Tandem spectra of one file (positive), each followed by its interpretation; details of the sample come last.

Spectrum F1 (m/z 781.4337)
> 71.0491 : 51 (C4H7O+)
> 85.0282 : 100 (C4H5O2+)
> 109.0282 : 24 (C6H5O2+)
> 127.0387 : 43 (C6H7O3+)
> 129.0543 : 37 (C6H9O3+)
> 157.1008 : 30 (C12H13+)
> 187.0598 : 28 (C8H11O5+)
> 205.0703 : 38 (C8H13O6+)
> 253.1946 : 97 (C19H25+)
> 271.2052 : 20 (C19H27O+)
What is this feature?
C41H65O14+; most likely C41H64O14 as [M+H]+. No structure assigned. Class: Steroids and steroid derivatives. (p = 0.81). RT = 5.2 min

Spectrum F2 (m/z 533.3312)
> 81.0697 : 33 (C6H9+)
> 85.0647 : 44 (C5H9O+)
> 113.0595 : 39 (C6H9O2+)
> 251.1791 : 43 (C19H23+)
> 261.2209 : 43 (C18H29O+)
> 269.1896 : 100 (C19H25O+)
> 281.2261 : 40 (C21H29+)
> 353.2690 : 54 (C21H37O4+ (loss of C6H12O6))
> 411.2879 : 36
> 515.2994 : 56
Identity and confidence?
C27H49O10+; most likely C27H48O10 as [M+H]+. No structure assigned. Class: Fatty Acyls. This scan alone may not settle the call. (p = 0.88). RT = 5.2 min

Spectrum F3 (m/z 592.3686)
> 58.0653 : 24 (C3H8N+)
> 114.0548 : 67 (C5H8NO2+)
> 157.0969 : 34 (C7H13N2O2+)
> 192.1015 : 100 (C11H14NO2+)
> 253.1944 : 24 (C19H25+)
> 269.1896 : 40 (C19H25O+)
> 338.2067 : 28 (C17H28N3O4+)
> 451.2903 : 77 (C23H39N4O5+ (loss of C7H11NO2))
> 479.2849 : 63 (C24H39N4O6+ (loss of C6H11NO))
> 592.3701 : 40 (precursor)
Best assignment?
[M+H]+ of C30H49N5O7; probably Destruxin A4, C=CCC1OC(=O)CCNC(=O)C(C)N(C)C(=O)C(C(C)CC)N(C)C(=O)C(C(C)CC)NC(=O)C2CCCN2C1=O or a near isomer. Class: Peptidomimetics. (p = 0.83). RT = 5.3 min

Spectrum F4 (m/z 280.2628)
> 67.0542 : 6 (C5H7+)
> 69.0698 : 4 (C5H9+)
> 81.0697 : 9 (C6H9+ (loss of C12H25NO))
> 83.0854 : 3 (C6H11+ (loss of C12H23NO))
> 95.0853 : 10 (C7H11+ (loss of C11H23NO))
> 109.1010 : 5 (C8H13+ (loss of C10H21NO))
> 113.0958 : 3 (C7H13O+ (loss of C11H21N))
> 123.1165 : 3 (C9H15+ (loss of C9H19NO))
> 168.1012 : 3
> 280.2628 : 100 (precursor)
What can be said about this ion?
Tentatively the lipid FA 18:2 amide (C18H33NO, [M+H]+). (p = 0.64). RT = 5.3 min

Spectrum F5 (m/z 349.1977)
> 81.0698 : 3 (C6H9+)
> 95.0853 : 4 (C7H11+)
> 109.1011 : 5 (C8H13+)
> 121.1010 : 2 (C9H13+)
> 123.0437 : 2 (C7H7O2+)
> 221.1144 : 32 (C11H18NaO3+ (loss of C7H12O2))
> 222.1183 : 2
> 303.1595 : 5
> 331.1874 : 5 (C18H28NaO4+ (loss of H2O))
> 349.1978 : 100 (precursor)
Annotation?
C18H30NaO5+; most likely C18H30O5 as [M+Na]+. No structure assigned. This scan alone may not settle the call. (p = 0.73). RT = 5.4 min

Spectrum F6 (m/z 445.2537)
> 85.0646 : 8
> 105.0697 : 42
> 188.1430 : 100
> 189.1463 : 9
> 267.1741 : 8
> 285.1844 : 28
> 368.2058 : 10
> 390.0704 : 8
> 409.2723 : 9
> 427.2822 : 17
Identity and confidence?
By mass alone: 105.0697 C8H9+, 85.0646 C5H9O+. Candidate ion formulas, none certain: C21H37N2O8+ (80% of fragment height). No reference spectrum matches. RT = 5.4 min

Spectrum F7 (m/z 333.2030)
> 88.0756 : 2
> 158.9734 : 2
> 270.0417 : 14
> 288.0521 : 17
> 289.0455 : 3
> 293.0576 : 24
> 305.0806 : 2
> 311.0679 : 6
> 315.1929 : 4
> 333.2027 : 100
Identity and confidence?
Ion formula probably C18H30NaO4+. RT = 5.4 min

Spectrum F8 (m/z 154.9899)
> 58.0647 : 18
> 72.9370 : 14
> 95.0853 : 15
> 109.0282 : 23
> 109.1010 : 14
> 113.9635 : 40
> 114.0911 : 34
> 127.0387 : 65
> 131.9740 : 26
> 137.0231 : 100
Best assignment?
Probably not a sample metabolite as such: iron adduct ion, FeC4H7N2O+. This scan alone may not settle the call. (p = 0.91). RT = 5.4 min

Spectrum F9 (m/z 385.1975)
> 163.0362 : 18 (C7H8NaO3+)
> 245.1507 : 50 (C14H22NaO2+ (loss of C7H8O3))
> 246.1540 : 5
> 385.1975 : 100 (precursor)
What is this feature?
C21H30NaO5+; most likely C21H30O5 as [M+Na]+. No structure assigned. (p = 0.72). RT = 5.4 min.
Candidates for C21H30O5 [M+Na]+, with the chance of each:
- Talarolutin A, CC1CC(=O)C2=C(O1)OC1(C)CCC3C(C)(C)C(O)CC(=O)C3(C)C1C2 0.06
- CC1CC(=O)C2=C(O1)OC1(C)CCC3(O)C(C)(C)CCC(=O)C3(C)C1C2 0.04
- something else 0.90

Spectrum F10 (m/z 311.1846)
> 57.0700 : 12 (C4H9+)
> 153.0543 : 7 (C8H9O3+ (loss of C9H18O2))
> 209.1167 : 100 (C12H17O3+ (loss of C5H10O2))
> 210.1201 : 8
> 237.1115 : 92 (C13H17O4+ (loss of C4H10O))
> 238.1149 : 7
> 255.1219 : 25 (C13H19O5+ (loss of C4H8))
> 293.1742 : 9 (C17H25O4+ (loss of H2O))
> 293.2101 : 8
> 311.1854 : 10 (precursor)
Annotation?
C17H27O5+; most likely C17H26O5 as [M+H]+. No structure assigned. (p = 0.87). RT = 5.4 min

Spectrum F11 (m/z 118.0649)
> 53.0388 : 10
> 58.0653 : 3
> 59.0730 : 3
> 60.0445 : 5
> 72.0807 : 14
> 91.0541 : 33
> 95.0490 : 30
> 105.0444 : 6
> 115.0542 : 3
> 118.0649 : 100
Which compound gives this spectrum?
Composition C8H8N+; not identified further. This scan alone may not settle the call. RT = 5.4 min

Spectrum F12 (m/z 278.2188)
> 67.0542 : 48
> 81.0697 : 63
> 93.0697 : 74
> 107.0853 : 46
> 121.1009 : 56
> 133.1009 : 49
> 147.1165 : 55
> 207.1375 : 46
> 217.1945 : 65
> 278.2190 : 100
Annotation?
Composition C18H29O2+; not identified further. What was isolated is the M+1 isotope of that ion. (p = 0.97). RT = 5.4 min

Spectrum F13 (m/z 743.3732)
> 177.0878 : 14 (C9H14NaO2+)
> 207.0985 : 14 (C10H16NaO3+)
> 337.1588 : 100 (C25H21O+)
> 367.1691 : 87 (C26H23O2+)
> 369.1852 : 37 (C26H25O2+)
> 399.1954 : 31 (C27H27O3+)
> 413.2101 : 10 (C28H29O3+)
> 681.3378 : 74 (C40H50NaO8+ (loss of C2H6O2))
> 682.3427 : 13
> 713.3649 : 25 (C41H54NaO9+ (loss of CH2O))
Which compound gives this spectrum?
Ion formula probably C42H56NaO10+. This scan alone may not settle the call. (p = 0.64). RT = 5.4 min

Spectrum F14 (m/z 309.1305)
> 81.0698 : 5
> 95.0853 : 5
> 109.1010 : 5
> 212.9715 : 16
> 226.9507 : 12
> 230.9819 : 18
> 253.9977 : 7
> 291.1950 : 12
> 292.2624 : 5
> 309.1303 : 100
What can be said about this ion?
Composition C14H22NaO6+; not identified further. This ion alone may not settle the call. RT = 5.5 min

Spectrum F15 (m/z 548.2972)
> 81.0698 : 10 (C6H9+)
> 95.0854 : 10 (C7H11+)
> 109.1010 : 7 (C8H13+)
> 123.1166 : 7 (C9H15+)
> 135.1166 : 5 (C10H15+)
> 142.0261 : 100 (C2H9NO4P+)
> 149.1322 : 5 (C11H17+)
> 153.0542 : 6 (C8H9O3+)
> 263.2365 : 5 (C18H31O+)
> 333.1728 : 10
Identity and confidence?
[M+H]+ of C26H46NO9P; best candidate, uncertain: AKML D, CC1CCCC=CCCCCCCCCC(O)C(O)C2OC2C(OP(=O)(O)OCCN)CC=CC(=O)O1. (p = 0.67). RT = 5.5 min.
Candidates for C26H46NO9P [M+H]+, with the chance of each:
- AKML D, CC1CCCC=CCCCCCCCCC(O)C(O)C2OC2C(OP(=O)(O)OCCN)CC=CC(=O)O1 0.67
- something else 0.33

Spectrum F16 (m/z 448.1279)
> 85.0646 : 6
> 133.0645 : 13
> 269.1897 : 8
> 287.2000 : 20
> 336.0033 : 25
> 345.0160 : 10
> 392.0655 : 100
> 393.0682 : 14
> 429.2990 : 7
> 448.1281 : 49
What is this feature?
Reads as metal adduct ion. (p = 0.50). RT = 5.5 min

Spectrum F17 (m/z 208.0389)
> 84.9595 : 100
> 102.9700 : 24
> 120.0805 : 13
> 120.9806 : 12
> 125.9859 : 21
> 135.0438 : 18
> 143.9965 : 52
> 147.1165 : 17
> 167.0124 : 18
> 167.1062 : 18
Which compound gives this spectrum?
Probably not a sample metabolite as such: calcium adduct ion, CaC7H10N3O2+. This scan alone may not settle the call. (p = 0.79). RT = 5.5 min

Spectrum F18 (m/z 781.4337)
> 71.0490 : 45 (C4H7O+)
> 85.0282 : 100 (C4H5O2+)
> 95.0489 : 14 (C6H7O+)
> 129.0543 : 39 (C6H9O3+)
> 147.0648 : 13 (C6H11O4+)
> 147.1165 : 10 (C11H15+)
> 157.1007 : 19 (C12H13+)
> 253.1945 : 44 (C19H25+)
> 271.2050 : 10 (C19H27O+)
> 703.4028 : 14 (C39H59O11+ (loss of C2H6O3))
What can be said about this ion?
C41H65O14+; most likely C41H64O14 as [M+H]+. No structure assigned. Class: Steroids and steroid derivatives. (p = 0.78). RT = 5.5 min

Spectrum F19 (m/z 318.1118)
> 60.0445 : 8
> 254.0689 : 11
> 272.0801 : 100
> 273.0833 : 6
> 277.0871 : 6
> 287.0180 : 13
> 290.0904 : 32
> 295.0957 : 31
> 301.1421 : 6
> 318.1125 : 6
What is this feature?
By mass alone: 60.0445 C2H6NO+. Formula: undetermined. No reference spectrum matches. RT = 5.6 min

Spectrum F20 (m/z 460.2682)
> 69.0334 : 5 (C4H5O+)
> 71.0854 : 18 (C5H11+)
> 81.0697 : 5 (C6H9+)
> 107.0853 : 8 (C8H11+)
> 119.0854 : 100 (C9H11+)
> 120.0887 : 7
> 135.0802 : 28 (C9H11O+)
> 275.0544 : 6 (C14H11O6+ (loss of C12H27N))
> 415.2099 : 6 (C24H31O6+ (loss of C2H7N))
> 423.2902 : 5
Identity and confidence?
Composition C26H38NO6+; not identified further. This scan alone may not settle the call. (p = 0.95). RT = 5.6 min

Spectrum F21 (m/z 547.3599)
> 225.1092 : 62 (C10H18NaO4+)
> 226.1126 : 4
> 345.2391 : 2
> 489.3174 : 7 (C27H46NaO6+ (loss of C3H6O))
> 529.3488 : 7 (C30H50NaO6+ (loss of H2O))
> 547.3597 : 100 (precursor)
Which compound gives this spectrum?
C30H52NaO7+; most likely C30H52O7 as [M+Na]+. No structure assigned. (p = 0.83). RT = 5.6 min

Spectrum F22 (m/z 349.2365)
> 81.0698 : 47 (C6H9+)
> 95.0854 : 30 (C7H11+)
> 109.1010 : 36 (C8H13+)
> 123.0438 : 39 (C7H7O2+)
> 209.1896 : 29 (C14H25O+ (loss of C7H8O3))
> 221.1166 : 44 (C13H17O3+ (loss of C8H16O))
> 303.1583 : 56
> 313.2154 : 29 (C21H29O2+ (loss of 2 H2O))
> 331.2257 : 41 (C21H31O3+ (loss of H2O))
> 349.2355 : 100 (precursor)
Annotation?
C21H33O4+; most likely C21H32O4 as [M+H]+. No structure assigned. Class: Prenol lipids. (p = 0.80). RT = 5.6 min

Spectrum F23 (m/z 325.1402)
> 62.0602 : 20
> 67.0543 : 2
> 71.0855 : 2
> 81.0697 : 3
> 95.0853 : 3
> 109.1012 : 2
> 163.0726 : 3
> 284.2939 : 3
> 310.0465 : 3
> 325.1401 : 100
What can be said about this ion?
Composition C18H22NaO4+; not identified further. This ion alone may not settle the call. RT = 5.6 min

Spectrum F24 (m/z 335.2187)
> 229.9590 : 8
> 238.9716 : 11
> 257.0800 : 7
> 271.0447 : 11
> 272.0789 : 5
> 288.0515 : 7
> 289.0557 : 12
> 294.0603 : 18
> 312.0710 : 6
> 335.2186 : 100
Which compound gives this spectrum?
C18H32NaO4+; most likely C18H32O4 as [M+Na]+. No structure assigned. RT = 5.6 min

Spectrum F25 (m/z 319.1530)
> 60.0445 : 10
> 197.0440 : 11 (C9H9O5+ (loss of C9H14))
> 246.0883 : 12 (C14H14O4+•)
> 257.1533 : 8 (C17H21O2+ (loss of CH2O3))
> 272.0802 : 19
> 273.0832 : 5
> 287.0180 : 9
> 290.0903 : 6
> 301.1425 : 15 (C18H21O4+ (loss of H2O))
> 319.1532 : 100 (precursor)
Identity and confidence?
C18H23O5+; most likely C18H22O5 as [M+H]+. No structure assigned. (p = 0.80). RT = 5.6 min

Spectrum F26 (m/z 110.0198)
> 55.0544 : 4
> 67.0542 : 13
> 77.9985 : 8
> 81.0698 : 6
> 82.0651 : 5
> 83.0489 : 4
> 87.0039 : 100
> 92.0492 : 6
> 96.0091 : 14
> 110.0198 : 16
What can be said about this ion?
Formula: undetermined. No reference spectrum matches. RT = 5.6 min

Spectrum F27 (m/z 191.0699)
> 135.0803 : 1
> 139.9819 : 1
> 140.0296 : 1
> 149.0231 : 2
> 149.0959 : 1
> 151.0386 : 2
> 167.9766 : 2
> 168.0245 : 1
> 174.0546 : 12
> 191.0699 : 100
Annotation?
Probably not a sample metabolite as such: calcium adduct ion, CaC5H15N2O3+. (p = 0.74). RT = 5.7 min

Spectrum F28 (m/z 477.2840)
> 135.0802 : 74 (C9H11O+)
> 136.0836 : 4
> 173.0958 : 19 (C12H13O+)
> 209.1168 : 100 (C12H17O3+ from *C(C)(C)c1ccc(OCC(O)CO)cc1)
> 210.1203 : 8
> 309.2050 : 4
> 437.1924 : 10
Best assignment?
Likely CCCCOCCOCC(O)COc1ccc(C(C)(C)c2ccc(OCC(O)CO)cc2)cc1 (C27H40O7, [M+H]+). Class: Benzene and substituted derivatives. (p = 0.74). RT = 5.7 min.
Candidates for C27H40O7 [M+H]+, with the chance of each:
- CCCCOCCOCC(O)COc1ccc(C(C)(C)c2ccc(OCC(O)CO)cc2)cc1 0.74
- something else 0.26

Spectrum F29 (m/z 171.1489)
> 72.0443 : 35 (C3H6NO+ (loss of C6H13N))
> 83.0853 : 10 (C6H11+ (loss of C3H8N2O))
> 84.0442 : 6 (C4H6NO+ (loss of C5H13N))
> 89.0707 : 66 (C3H9N2O+ (loss of C6H10))
> 100.1120 : 8 (C6H14N+ (loss of C3H5NO))
> 109.1010 : 5 (C8H13+ (loss of CH6N2O))
> 130.0497 : 9
> 130.9662 : 5
> 148.9767 : 16
> 171.1488 : 100 (precursor)
What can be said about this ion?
[M+H]+ of C9H18N2O; best candidate, uncertain: 3-Cyclohexyl-1,1-dimethylurea, CN(C)C(=O)NC1CCCCC1. (p = 0.57). RT = 5.7 min.
Candidates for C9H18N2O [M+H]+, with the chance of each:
- 3-Cyclohexyl-1,1-dimethylurea, CN(C)C(=O)NC1CCCCC1 0.57
- something else 0.43

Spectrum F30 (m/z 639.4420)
> 58.0653 : 20 (C3H8N+)
> 100.1119 : 25 (C6H14N+)
> 114.0547 : 45 (C5H8NO2+)
> 143.0813 : 22 (C6H11N2O2+)
> 194.1172 : 83 (C11H16NO2+)
> 257.1490 : 26 (C12H21N2O4+)
> 326.2064 : 32 (C16H28N3O4+)
> 439.2903 : 84 (C22H39N4O5+)
> 467.2851 : 48 (C23H39N4O6+ (loss of C9H20N2O))
> 594.3845 : 100 (C30H52N5O7+ (loss of C2H7N))
Identity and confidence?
[M+NH4]+ of C32H55N5O7; a weak lead is Homodestcardin, CCC(C)C1NC(=O)C2C(C)CCN2C(=O)C(CC(C)C)OC(=O)CCNC(=O)C(C)N(C)C(=O)C(C(C)CC)N(C)C1=O or something close to it. (p = 0.50). RT = 5.7 min

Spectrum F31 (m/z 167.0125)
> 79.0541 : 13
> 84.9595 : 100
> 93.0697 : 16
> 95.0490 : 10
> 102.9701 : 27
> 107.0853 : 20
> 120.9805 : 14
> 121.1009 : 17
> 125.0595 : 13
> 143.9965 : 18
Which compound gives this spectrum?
Probably not a sample metabolite as such: calcium adduct ion, CaC5H7N2O2+. (p = 0.54). RT = 5.7 min

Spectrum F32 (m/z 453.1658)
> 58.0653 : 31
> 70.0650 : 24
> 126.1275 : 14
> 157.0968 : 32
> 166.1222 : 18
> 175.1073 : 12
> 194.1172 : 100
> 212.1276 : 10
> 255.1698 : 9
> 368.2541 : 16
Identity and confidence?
By mass alone: 166.1222 C10H16NO+, 157.0968 C7H13N2O2+, 126.1275 C8H16N+, 70.0650 C4H8N+, 58.0653 C3H8N+. Often a marker: 70.0650 (proline immonium); isomers are possible. Candidate ion formulas, none certain: C19H30N2NaO7S+ (91% of fragment height). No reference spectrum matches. RT = 5.8 min

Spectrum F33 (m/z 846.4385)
> 69.0334 : 4 (C4H5O+)
> 107.0853 : 4 (C8H11+)
> 119.0853 : 100 (C9H11+)
> 120.0886 : 5
> 129.0543 : 4
> 135.0801 : 31 (C9H11O+)
> 147.0649 : 3
> 281.1375 : 6 (C15H21O5+)
> 415.2103 : 19 (C24H31O6+)
Identity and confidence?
[2M+NH4]+ of C24H30O6; a weak lead is Dimethyldibenzylidene sorbitol, Cc1ccc(C2OC3COC(c4ccc(C)c(C)c4)OC3C(C(O)CO)O2)cc1C or something close to it. This ion alone may not settle the call. (p = 0.58). RT = 5.8 min

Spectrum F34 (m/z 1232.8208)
> 114.0547 : 18 (C5H8NO2+)
> 157.0967 : 9 (C7H13N2O2+)
> 194.1171 : 29 (C11H16NO2+)
> 213.1591 : 6 (C11H21N2O2+)
> 340.2218 : 6 (C17H30N3O4+)
> 368.2536 : 6 (C19H34N3O4+)
> 453.3058 : 44
> 481.3005 : 43
> 608.3998 : 100
> 609.4021 : 16
Annotation?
C62H110N11O14+; most likely C31H53N5O7 as [2M+NH4]+. No structure assigned. Class: Peptidomimetics. This ion alone may not settle the call. (p = 0.92). RT = 5.8 min

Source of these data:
Source: Alternaria
Instrument: Q Exactive
Time: 3 weeks
Material: fungal culture extract
Extract: ethyl acetate
Method: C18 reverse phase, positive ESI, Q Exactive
Data set: Chemical and Genetic Fungal Diversity
Accession: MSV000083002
